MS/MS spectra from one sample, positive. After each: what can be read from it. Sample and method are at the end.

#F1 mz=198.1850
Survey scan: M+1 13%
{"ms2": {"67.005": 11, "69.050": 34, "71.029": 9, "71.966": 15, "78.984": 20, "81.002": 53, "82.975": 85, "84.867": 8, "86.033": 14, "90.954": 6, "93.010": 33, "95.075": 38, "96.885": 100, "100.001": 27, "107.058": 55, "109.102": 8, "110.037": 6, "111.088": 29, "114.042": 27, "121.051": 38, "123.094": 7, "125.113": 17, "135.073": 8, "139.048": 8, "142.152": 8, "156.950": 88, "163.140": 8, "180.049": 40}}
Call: Tentative composition C12H24NO+. Some main peaks are unassigned, so the spectrum may be mixed. tR 6.9 min. Energy setting: 35.

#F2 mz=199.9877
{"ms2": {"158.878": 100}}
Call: Reads as inorganic or metal-containing ion. This scan alone may not settle the call. tR 7.2 min. Energy setting: 35.

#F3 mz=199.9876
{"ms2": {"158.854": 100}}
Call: Reads as inorganic or metal-containing ion. This scan alone may not settle the call. tR 7.2 min. Energy setting: 35.

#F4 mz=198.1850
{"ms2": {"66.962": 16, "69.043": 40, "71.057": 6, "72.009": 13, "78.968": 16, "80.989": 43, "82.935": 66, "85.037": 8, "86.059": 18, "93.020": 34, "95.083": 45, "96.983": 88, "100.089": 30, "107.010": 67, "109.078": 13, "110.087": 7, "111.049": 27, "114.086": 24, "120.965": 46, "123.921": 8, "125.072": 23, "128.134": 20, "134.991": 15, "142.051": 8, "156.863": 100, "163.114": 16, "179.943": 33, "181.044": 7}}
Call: Tentative composition C12H24NO+. Some main peaks are unassigned, so the spectrum may be mixed. tR 7.2 min. Energy setting: 35.

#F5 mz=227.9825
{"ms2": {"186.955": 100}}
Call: Reads as inorganic or metal-containing ion. tR 7.2 min. Energy setting: 35.

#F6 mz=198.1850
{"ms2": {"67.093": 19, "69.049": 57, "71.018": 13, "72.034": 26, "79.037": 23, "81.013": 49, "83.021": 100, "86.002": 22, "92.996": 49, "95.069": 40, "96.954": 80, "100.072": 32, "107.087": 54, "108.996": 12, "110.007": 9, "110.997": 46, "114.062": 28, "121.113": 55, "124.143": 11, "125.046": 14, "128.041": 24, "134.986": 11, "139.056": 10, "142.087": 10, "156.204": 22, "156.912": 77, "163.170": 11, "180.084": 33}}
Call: Tentative composition C12H24NO+. Some main peaks are unassigned, so the spectrum may be mixed. tR 7.4 min. Energy setting: 35.

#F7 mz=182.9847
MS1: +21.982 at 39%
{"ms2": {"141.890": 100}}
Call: Reads as inorganic or metal-containing ion. This scan alone may not settle the call. tR 7.5 min. Energy setting: 35.

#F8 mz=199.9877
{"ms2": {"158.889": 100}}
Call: Reads as inorganic or metal-containing ion. tR 7.8 min. Energy setting: 35.

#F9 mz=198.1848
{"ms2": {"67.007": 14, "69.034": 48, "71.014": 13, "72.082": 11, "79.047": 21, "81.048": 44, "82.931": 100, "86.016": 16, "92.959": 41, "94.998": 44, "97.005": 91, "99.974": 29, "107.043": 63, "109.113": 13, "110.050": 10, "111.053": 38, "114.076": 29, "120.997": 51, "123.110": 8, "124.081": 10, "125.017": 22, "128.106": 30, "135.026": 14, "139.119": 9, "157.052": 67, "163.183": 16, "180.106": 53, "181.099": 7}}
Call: Tentative composition C12H24NO+. This scan alone may not settle the call. Some main peaks are unassigned, so the spectrum may be mixed. tR 7.8 min. Energy setting: 35.

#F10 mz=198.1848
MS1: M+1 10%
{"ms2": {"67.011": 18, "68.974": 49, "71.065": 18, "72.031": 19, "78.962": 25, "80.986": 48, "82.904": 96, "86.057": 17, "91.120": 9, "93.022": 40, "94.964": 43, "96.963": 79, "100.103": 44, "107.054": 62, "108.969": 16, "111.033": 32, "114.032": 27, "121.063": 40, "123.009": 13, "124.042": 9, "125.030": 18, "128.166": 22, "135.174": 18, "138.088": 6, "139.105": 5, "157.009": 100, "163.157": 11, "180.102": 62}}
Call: Tentative composition C12H24NO+. This scan alone may not settle the call. Some main peaks are unassigned, so the spectrum may be mixed. tR 7.8 min. Energy setting: 35.

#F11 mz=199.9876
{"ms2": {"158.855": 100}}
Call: Reads as inorganic or metal-containing ion. This scan alone may not settle the call. tR 8.2 min. Energy setting: 35.

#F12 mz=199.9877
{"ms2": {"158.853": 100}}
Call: Reads as inorganic or metal-containing ion. This scan alone may not settle the call. tR 8.3 min. Energy setting: 35.

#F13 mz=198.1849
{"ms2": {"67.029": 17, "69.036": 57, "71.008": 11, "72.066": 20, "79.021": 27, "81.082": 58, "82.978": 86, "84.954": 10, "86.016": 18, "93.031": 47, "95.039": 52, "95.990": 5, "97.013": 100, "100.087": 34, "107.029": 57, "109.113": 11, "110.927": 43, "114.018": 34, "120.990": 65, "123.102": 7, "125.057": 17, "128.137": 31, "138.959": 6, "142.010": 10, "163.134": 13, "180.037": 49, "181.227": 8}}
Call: Formula: undetermined. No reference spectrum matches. tR 8.3 min. Energy setting: 35.

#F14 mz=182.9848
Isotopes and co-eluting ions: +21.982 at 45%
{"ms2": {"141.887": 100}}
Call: Reads as inorganic or metal-containing ion. This scan alone may not settle the call. tR 8.3 min. Energy setting: 35.

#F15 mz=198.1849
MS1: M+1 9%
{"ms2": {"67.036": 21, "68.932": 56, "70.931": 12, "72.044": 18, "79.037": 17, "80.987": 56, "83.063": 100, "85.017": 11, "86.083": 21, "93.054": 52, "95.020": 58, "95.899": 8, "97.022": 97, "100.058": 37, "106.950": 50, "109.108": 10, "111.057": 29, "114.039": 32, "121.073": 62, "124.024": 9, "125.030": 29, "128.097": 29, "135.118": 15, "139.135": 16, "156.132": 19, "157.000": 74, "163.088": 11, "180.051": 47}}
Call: By mass alone: 72.044 C3H6NO+. Formula: undetermined. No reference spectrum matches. tR 8.4 min. Energy setting: 35.

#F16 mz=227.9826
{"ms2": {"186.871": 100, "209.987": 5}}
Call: Reads as inorganic or metal-containing ion. tR 8.4 min. Energy setting: 35.

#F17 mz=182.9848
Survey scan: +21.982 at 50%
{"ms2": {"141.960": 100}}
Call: Reads as inorganic or metal-containing ion. This scan alone may not settle the call. tR 8.6 min. Energy setting: 35.

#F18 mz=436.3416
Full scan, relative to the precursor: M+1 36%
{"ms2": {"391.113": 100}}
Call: Tentative composition C26H46NO4+. Some main peaks are unassigned, so the spectrum may be mixed. tR 8.6 min. Energy setting: 35.

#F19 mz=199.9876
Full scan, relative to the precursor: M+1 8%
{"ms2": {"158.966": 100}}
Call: Reads as inorganic or metal-containing ion. This scan alone may not settle the call. tR 8.6 min. Energy setting: 35.

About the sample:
Listed for the study as a whole: Petroselinum crispum, blank sample
Instrument: LTQ-FT (Thermo Fisher Scientific)
Run details: tissue: root; organism: Petroselinum crispum; cultivar: Paramount; treatment: cultivation shelf grown, 15N labeled
Study: LC-MS analysis of parsley
Repository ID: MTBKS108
